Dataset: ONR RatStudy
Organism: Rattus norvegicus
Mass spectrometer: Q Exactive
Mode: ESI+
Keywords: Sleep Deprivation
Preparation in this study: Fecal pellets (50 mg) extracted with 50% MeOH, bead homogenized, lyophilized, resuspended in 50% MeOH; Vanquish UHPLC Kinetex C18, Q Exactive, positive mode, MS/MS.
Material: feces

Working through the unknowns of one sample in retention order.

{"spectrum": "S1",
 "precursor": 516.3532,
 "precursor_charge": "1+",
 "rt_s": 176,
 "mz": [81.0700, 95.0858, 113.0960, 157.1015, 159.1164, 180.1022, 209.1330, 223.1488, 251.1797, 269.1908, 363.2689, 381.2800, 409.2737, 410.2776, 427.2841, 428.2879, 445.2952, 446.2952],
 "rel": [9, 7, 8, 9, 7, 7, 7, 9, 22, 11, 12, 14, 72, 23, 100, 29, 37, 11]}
Ion C27H50NO8+, likely [M+NH4]+ of C27H46O8; structure open. Likely class: Steroids and steroid derivatives.
Peaks: m/z 81.0700 C6H9+; m/z 95.0858 C7H11+; m/z 113.0960 C7H13O+; m/z 157.1015 C12H13+; m/z 159.1164 C12H15+; m/z 180.1022 C10H14NO2+; m/z 209.1330 C16H17+; m/z 223.1488 C17H19+; m/z 251.1797 C19H23+; m/z 269.1908 C19H25O+; m/z 381.2800 C26H37O2+; m/z 427.2841 C27H39O4+; m/z 445.2952 C27H41O5+

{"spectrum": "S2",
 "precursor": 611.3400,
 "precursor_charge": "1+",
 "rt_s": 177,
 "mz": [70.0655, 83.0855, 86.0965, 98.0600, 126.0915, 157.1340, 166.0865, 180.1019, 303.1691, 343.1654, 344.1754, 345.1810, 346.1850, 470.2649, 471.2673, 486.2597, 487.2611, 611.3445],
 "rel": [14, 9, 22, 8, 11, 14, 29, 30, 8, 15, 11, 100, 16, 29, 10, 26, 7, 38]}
Ion C33H47N4O7+, likely [M+H]+ of C33H46N4O7; structure open.
Peaks: m/z 70.0655 C4H8N+; m/z 83.0855 C6H11+; m/z 86.0965 C5H12N+; m/z 98.0600 C5H8NO+; m/z 126.0915 C7H12NO+; m/z 157.1340 C8H17N2O+; m/z 166.0865 C9H12NO2+; m/z 180.1019 C10H14NO2+; m/z 303.1691 C17H23N2O3+; m/z 343.1654 C19H23N2O4+; m/z 344.1754 C22H22N3O+; m/z 345.1810 C19H25N2O4+; m/z 470.2649 C26H36N3O5+; m/z 486.2597 C26H36N3O6+; m/z 611.3445 precursor

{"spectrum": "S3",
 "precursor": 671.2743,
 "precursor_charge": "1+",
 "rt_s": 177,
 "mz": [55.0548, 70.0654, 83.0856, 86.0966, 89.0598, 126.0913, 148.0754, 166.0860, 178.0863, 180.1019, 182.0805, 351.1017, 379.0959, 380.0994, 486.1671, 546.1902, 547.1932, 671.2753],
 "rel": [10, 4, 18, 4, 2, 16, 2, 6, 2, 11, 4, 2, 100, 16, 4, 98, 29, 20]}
By mass alone: 83.0856 C6H11+, 55.0548 C4H7+. No formula scored well. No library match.

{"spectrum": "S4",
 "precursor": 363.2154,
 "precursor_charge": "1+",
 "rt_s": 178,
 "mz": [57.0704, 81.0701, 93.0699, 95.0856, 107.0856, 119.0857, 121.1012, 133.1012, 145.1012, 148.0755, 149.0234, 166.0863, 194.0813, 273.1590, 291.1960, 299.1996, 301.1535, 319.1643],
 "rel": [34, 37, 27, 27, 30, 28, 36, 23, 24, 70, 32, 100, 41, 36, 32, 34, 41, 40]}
Tentative composition C21H31O5+.
Peaks: m/z 57.0704 C4H9+; m/z 81.0701 C6H9+; m/z 93.0699 C7H9+; m/z 95.0856 C7H11+; m/z 107.0856 C8H11+; m/z 119.0857 C9H11+; m/z 121.1012 C9H13+; m/z 133.1012 C10H13+; m/z 145.1012 C11H13+; m/z 149.0234 C8H5O3+; m/z 291.1960 C18H27O3+; m/z 299.1996 C20H27O2+

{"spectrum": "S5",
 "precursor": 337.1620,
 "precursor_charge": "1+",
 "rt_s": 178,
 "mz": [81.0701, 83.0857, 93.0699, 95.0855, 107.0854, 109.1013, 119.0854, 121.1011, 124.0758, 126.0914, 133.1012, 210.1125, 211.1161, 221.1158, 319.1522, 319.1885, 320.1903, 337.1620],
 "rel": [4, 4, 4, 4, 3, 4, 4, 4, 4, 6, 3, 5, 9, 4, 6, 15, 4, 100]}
Ion C16H26NaO6+, likely [M+Na]+ of C16H26O6; structure open.

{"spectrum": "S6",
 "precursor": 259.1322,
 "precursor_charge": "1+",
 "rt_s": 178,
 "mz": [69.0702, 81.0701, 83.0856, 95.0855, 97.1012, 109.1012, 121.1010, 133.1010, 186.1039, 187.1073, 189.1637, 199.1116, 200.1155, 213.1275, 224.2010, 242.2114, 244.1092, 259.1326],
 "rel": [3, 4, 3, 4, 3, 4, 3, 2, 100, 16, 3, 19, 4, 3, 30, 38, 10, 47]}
Ion C16H19O3+, likely [M+H]+ of C16H18O3; structure open.
Peaks: m/z 95.0855 C7H11+; m/z 186.1039 C13H14O+•; m/z 199.1116 C14H15O+; m/z 259.1326 precursor

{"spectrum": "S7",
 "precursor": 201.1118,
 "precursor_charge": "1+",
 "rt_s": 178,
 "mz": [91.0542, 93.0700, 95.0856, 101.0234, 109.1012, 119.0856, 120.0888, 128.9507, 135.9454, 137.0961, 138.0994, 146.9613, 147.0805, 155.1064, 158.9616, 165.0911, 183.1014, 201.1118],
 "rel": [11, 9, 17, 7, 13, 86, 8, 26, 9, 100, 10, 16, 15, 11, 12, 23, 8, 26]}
Ion C10H17O4+, likely [M+H]+ of C10H16O4; structure open.
Peaks: m/z 91.0542 C7H7+; m/z 93.0700 C7H9+; m/z 95.0856 C7H11+; m/z 101.0234 C4H5O3+; m/z 109.1012 C8H13+; m/z 119.0856 C9H11+; m/z 137.0961 C9H13O+; m/z 147.0805 C10H11O+; m/z 155.1064 C9H15O2+; m/z 165.0911 C10H13O2+; m/z 183.1014 C10H15O3+; m/z 201.1118 precursor

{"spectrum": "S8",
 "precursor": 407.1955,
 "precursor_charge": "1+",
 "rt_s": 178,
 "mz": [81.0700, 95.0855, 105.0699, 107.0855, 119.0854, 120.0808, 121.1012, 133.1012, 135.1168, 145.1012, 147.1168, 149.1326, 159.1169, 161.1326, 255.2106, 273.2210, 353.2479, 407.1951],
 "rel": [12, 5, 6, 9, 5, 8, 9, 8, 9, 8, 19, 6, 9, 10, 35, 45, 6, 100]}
Ion C22H28N2NaO4+, likely [M+Na]+ of C22H28N2O4; structure open. This ion alone may not settle the call.
Peaks: m/z 81.0700 C6H9+; m/z 95.0855 C7H11+; m/z 105.0699 C8H9+; m/z 107.0855 C8H11+; m/z 119.0854 C9H11+; m/z 120.0808 C8H10N+; m/z 121.1012 C9H13+; m/z 133.1012 C10H13+; m/z 135.1168 C10H15+; m/z 145.1012 C11H13+; m/z 147.1168 C11H15+; m/z 149.1326 C11H17+; m/z 159.1169 C12H15+; m/z 161.1326 C12H17+; m/z 255.2106 C19H27+; m/z 407.1951 precursor

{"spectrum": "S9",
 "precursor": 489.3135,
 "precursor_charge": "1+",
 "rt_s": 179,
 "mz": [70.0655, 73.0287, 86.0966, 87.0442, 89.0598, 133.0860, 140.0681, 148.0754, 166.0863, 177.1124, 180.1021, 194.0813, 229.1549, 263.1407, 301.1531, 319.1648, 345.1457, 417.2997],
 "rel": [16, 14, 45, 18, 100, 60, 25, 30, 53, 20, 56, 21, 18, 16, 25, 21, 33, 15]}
By mass alone: 133.0860 C6H13O3+, 89.0598 C4H9O2+, 87.0442 C4H7O2+, 86.0966 C5H12N+, 73.0287 C3H5O2+, 70.0655 C4H8N+. No formula scored well. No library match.

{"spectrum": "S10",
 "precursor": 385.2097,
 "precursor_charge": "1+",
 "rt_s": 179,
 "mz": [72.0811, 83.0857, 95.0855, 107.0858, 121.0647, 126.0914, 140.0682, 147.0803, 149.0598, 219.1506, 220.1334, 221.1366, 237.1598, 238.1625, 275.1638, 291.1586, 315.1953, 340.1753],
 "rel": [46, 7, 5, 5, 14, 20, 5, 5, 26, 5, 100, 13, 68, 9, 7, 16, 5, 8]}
By mass alone: 126.0914 C7H12NO+, 107.0858 C8H11+, 83.0857 C6H11+, 72.0811 C4H10N+. No formula scored well. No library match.

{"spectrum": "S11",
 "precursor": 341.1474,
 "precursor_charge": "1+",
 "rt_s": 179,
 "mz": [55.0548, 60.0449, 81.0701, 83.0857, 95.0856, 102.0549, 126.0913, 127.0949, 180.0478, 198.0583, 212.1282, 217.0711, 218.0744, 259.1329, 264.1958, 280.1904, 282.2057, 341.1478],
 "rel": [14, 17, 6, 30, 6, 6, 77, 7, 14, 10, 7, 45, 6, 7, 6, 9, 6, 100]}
Ion C17H22N2NaO4+, likely [M+Na]+ of C17H22N2O4; structure open. This ion alone may not settle the call.
Peaks: m/z 55.0548 C4H7+; m/z 60.0449 C2H6NO+; m/z 81.0701 C6H9+; m/z 83.0857 C6H11+; m/z 95.0856 C7H11+; m/z 102.0549 C4H8NO2+; m/z 126.0913 C7H12NO+; m/z 212.1282 C11H18NO3+; m/z 217.0711 C10H12NNaO3+•; m/z 259.1329 C16H19O3+; m/z 341.1478 precursor

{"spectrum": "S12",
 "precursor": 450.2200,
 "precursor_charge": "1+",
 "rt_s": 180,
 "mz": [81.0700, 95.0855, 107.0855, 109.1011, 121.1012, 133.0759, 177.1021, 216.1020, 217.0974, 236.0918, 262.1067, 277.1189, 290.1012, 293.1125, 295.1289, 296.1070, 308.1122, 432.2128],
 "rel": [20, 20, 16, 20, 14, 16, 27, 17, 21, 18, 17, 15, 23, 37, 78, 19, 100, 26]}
By mass alone: 133.0759 C8H9N2+, 121.1012 C9H13+, 109.1011 C8H13+, 107.0855 C8H11+, 95.0855 C7H11+, 81.0700 C6H9+. No formula scored well. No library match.

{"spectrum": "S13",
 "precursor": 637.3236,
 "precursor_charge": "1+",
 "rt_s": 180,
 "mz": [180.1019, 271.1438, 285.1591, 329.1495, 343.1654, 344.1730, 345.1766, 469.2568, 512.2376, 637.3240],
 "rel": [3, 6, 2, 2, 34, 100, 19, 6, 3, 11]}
Ion C34H45N4O8+, likely [2M+H]+ of C17H22N2O4; structure open. This ion alone may not settle the call.
Peaks: m/z 271.1438 C16H19N2O2+; m/z 343.1654 C19H23N2O4+; m/z 344.1730 C19H24N2O4+•; m/z 637.3240 precursor

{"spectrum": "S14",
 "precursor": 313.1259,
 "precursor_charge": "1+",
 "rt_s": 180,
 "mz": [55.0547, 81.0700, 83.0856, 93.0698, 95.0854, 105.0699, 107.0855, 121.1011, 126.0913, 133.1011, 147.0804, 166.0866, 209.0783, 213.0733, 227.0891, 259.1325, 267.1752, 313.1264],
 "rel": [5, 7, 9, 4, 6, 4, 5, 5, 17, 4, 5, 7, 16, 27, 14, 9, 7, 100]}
By mass alone: 133.1011 C10H13+, 121.1011 C9H13+, 107.0855 C8H11+, 105.0699 C8H9+, 95.0854 C7H11+, 93.0698 C7H9+, 83.0856 C6H11+, 81.0700 C6H9+, 55.0547 C4H7+. No formula scored well. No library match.

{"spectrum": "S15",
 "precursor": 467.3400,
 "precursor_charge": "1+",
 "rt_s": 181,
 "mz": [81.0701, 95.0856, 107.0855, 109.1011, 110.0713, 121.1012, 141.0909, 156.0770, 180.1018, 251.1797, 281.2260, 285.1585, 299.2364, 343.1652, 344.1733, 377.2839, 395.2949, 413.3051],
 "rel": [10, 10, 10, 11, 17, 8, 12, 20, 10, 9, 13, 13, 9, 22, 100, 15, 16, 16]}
By mass alone: 121.1012 C9H13+, 109.1011 C8H13+, 107.0855 C8H11+, 95.0856 C7H11+, 81.0701 C6H9+. No formula scored well. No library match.

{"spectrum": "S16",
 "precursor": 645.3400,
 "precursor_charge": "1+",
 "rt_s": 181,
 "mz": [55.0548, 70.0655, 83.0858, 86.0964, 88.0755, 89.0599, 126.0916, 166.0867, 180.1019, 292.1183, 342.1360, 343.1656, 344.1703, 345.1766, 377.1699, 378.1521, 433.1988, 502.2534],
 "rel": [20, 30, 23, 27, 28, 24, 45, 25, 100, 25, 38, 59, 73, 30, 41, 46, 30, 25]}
By mass alone: 126.0916 C7H12NO+, 89.0599 C4H9O2+, 88.0755 C4H10NO+, 86.0964 C5H12N+, 83.0858 C6H11+, 70.0655 C4H8N+, 55.0548 C4H7+. No formula scored well. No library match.

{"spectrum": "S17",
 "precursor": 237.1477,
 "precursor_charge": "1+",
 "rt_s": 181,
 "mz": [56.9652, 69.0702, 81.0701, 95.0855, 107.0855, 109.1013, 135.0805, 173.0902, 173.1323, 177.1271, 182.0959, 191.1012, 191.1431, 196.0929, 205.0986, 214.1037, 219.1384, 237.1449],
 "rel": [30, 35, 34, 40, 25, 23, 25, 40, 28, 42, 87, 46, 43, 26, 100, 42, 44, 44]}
Mass differences fit H2O to 219.1384, CH2O2 to 191.1431, C2H4O2 to 177.1271, CH2O2 + H2O to 173.1323. By mass alone: 173.1323 C13H17+, 135.0805 C9H11O+, 109.1013 C8H13+, 107.0855 C8H11+, 95.0855 C7H11+, 81.0701 C6H9+, 69.0702 C5H9+. No formula scored well. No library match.

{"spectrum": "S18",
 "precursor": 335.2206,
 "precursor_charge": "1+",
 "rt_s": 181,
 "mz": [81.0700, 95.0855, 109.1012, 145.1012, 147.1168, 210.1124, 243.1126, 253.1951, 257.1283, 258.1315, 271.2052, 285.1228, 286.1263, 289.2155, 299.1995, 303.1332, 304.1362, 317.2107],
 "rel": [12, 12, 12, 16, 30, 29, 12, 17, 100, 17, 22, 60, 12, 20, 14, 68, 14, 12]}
Tentative composition C20H31O4+. Some main peaks are unassigned, so the spectrum may be mixed.

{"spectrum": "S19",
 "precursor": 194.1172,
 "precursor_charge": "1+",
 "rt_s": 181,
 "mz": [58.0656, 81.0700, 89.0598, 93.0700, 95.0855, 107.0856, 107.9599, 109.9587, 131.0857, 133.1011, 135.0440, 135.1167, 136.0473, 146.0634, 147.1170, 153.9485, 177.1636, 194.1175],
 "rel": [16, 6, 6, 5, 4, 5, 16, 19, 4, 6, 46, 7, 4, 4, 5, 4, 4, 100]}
Ion C11H16NO2+, likely [M+H]+ of C11H15NO2; structure open.
Peaks: m/z 58.0656 C3H8N+; m/z 81.0700 C6H9+; m/z 93.0700 C7H9+; m/z 95.0855 C7H11+; m/z 107.0856 C8H11+; m/z 131.0857 C10H11+; m/z 133.1011 C10H13+; m/z 135.0440 C8H7O2+; m/z 135.1167 C10H15+; m/z 194.1175 precursor

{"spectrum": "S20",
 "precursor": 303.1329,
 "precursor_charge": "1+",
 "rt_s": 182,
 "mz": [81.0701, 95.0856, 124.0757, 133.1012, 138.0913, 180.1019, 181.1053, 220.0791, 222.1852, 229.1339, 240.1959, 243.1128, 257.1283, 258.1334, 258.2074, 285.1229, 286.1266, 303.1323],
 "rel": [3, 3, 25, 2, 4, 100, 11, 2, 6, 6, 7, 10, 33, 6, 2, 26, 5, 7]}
Ion C16H19N2O4+, likely [M+H]+ of C16H18N2O4; structure open.
Structure candidates for C16H18N2O4 [M+H]+, most likely first: 0.17 C=CC1=C(C)C(=CC2=C(C)C(CCC(=O)O)C(=O)N2)NC1=O; 0.83 not listed
Peaks: m/z 124.0757 C7H10NO+; m/z 138.0913 C8H12NO+; m/z 180.1019 C10H14NO2+; m/z 229.1339 C14H17N2O+; m/z 243.1128 C14H15N2O2+; m/z 257.1283 C15H17N2O2+; m/z 285.1229 C16H17N2O3+; m/z 303.1323 precursor

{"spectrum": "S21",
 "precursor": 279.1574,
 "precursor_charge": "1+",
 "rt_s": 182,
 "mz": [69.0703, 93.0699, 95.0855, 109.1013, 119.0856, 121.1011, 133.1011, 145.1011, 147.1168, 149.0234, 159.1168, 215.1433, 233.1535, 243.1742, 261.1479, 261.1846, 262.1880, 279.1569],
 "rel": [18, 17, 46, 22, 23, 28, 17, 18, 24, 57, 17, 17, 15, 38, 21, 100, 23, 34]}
Tentative composition C16H23O4+. A better scan would help confirm this.
Peaks: m/z 69.0703 C5H9+; m/z 93.0699 C7H9+; m/z 95.0855 C7H11+; m/z 109.1013 C8H13+; m/z 119.0856 C9H11+; m/z 121.1011 C9H13+; m/z 133.1011 C10H13+; m/z 145.1011 C11H13+; m/z 147.1168 C11H15+; m/z 149.0234 C8H5O3+; m/z 159.1168 C12H15+; m/z 215.1433 C15H19O+; m/z 233.1535 C15H21O2+; m/z 261.1479 C16H21O3+; m/z 279.1569 precursor

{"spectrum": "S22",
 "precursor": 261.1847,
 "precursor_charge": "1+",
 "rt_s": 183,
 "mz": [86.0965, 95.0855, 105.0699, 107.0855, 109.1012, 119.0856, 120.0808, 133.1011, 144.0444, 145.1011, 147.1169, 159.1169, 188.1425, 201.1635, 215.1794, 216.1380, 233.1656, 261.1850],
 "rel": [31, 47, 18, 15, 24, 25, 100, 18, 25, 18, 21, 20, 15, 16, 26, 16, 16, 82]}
Mass differences fit CH2O2 to 215.1794, C2H4O2 to 201.1635. By mass alone: 159.1169 C12H15+, 147.1169 C11H15+, 145.1011 C11H13+, 133.1011 C10H13+, 119.0856 C9H11+, 109.1012 C8H13+, 107.0855 C8H11+, 105.0699 C8H9+, 95.0855 C7H11+, 86.0965 C5H12N+. No formula scored well. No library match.

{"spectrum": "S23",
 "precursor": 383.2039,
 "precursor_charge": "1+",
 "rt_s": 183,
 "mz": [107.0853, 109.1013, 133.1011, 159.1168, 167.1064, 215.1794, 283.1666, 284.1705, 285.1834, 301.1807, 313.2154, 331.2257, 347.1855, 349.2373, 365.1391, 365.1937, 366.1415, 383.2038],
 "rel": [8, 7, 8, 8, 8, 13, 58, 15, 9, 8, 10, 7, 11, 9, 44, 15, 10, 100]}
Mass differences fit H2O to 365.1937. By mass alone: 159.1168 C12H15+, 133.1011 C10H13+, 109.1013 C8H13+, 107.0853 C8H11+. No formula scored well. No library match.

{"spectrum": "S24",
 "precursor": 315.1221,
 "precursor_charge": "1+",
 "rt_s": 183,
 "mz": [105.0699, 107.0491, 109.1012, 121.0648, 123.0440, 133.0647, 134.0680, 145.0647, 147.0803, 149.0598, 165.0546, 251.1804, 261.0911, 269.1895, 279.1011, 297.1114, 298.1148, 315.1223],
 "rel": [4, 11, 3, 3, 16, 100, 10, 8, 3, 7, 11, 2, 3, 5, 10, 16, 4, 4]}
[M+H]+ of C18H18O5; a weak lead is 6-Hydroxyenterolactone, O=C1OCC(Cc2cccc(O)c2)C1Cc1cc(O)ccc1O or something close to it. Likely class: Furanoid lignans.
Structure candidates for C18H18O5 [M+H]+, most likely first: 0.26 5-Hydroxyenterolactone, O=C1OCC(Cc2cccc(O)c2)C1Cc1cc(O)cc(O)c1; 0.10 4'-Hydroxyenterolactone, O=C1OCC(Cc2ccc(O)c(O)c2)C1Cc1cccc(O)c1; 0.08 4-Hydroxyenterolactone, O=C1OCC(Cc2cccc(O)c2)C1Cc1ccc(O)c(O)c1; 0.04 6'-Hydroxyenterolactone, O=C1OCC(Cc2cc(O)ccc2O)C1Cc1cccc(O)c1; 0.04 6-Hydroxyenterolactone, O=C1OCC(Cc2cccc(O)c2)C1Cc1cc(O)ccc1O; 0.48 not listed
Peaks: m/z 105.0699 C8H9+; m/z 107.0491 C7H7O+; m/z 123.0440 C7H7O2+; m/z 133.0647 C9H9O+; m/z 145.0647 C10H9O+; m/z 149.0598 C9H9O2+; m/z 165.0546 C9H9O3+; m/z 279.1011 C18H15O3+; m/z 297.1114 C18H17O4+; m/z 315.1223 precursor

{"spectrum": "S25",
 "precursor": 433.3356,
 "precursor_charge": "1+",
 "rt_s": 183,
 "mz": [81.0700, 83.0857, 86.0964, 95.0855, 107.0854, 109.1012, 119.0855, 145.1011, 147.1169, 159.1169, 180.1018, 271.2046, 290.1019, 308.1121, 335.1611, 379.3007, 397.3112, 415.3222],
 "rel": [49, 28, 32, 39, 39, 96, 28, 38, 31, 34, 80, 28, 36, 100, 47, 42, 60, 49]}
By mass alone: 159.1169 C12H15+, 147.1169 C11H15+, 145.1011 C11H13+, 119.0855 C9H11+, 109.1012 C8H13+, 107.0854 C8H11+, 95.0855 C7H11+, 86.0964 C5H12N+, 83.0857 C6H11+, 81.0700 C6H9+. No formula scored well. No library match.
